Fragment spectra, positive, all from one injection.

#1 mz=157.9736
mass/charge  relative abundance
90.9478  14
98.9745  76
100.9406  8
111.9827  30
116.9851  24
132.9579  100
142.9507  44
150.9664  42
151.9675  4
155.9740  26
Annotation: Reads as inorganic or metal-containing ion. Confidence 0.80. Observed at 15.0 min.

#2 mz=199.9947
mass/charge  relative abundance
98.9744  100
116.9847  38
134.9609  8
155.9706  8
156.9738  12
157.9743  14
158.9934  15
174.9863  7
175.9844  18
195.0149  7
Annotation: Reads as inorganic or metal-containing ion. Confidence 0.80. Observed at 15.0 min.

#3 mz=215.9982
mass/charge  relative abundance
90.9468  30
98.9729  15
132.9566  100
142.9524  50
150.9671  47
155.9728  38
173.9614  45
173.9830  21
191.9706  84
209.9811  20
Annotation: Reads as inorganic or metal-containing ion. Confidence 0.80. Observed at 15.0 min.

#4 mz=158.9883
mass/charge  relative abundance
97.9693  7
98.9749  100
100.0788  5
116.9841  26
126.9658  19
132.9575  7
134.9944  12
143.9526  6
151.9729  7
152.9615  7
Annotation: Reads as inorganic or metal-containing ion. Confidence 0.65. Observed at 15.0 min.

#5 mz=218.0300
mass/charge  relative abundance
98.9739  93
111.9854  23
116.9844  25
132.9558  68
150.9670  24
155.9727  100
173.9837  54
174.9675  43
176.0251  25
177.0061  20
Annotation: Reads as inorganic or metal-containing ion. Confidence 0.65. Observed at 15.0 min.

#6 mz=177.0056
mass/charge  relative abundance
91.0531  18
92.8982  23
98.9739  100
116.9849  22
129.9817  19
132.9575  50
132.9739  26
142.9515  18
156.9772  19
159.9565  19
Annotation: Reads as inorganic or metal-containing ion. Confidence 0.65. Observed at 15.0 min.

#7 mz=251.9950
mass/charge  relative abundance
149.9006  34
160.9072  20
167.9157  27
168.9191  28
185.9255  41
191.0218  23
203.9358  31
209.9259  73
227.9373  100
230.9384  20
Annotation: Reads as inorganic or metal-containing ion. Confidence 0.65. Observed at 15.0 min.

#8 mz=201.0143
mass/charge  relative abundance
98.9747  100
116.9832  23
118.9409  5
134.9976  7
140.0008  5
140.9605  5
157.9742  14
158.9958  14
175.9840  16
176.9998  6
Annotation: Reads as inorganic or metal-containing ion. Confidence 0.65. Observed at 15.0 min.

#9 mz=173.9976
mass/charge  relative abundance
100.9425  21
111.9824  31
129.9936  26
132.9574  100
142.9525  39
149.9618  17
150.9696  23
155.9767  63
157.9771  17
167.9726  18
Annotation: Reads as inorganic or metal-containing ion. Confidence 0.65. Observed at 15.0 min.

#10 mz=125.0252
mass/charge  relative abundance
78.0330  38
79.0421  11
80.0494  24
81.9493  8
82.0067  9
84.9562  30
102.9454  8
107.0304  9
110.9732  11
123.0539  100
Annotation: No confident match or formula. Observed at 15.0 min.

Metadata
Organism or sample type: Mus musculus
Mass spectrometer: Bruker impact HD (Q-TOF)
Time: embryonic day 15.5
Data set: Maternal and fetal metabolites during MIA (mosue) E15.5
Accession: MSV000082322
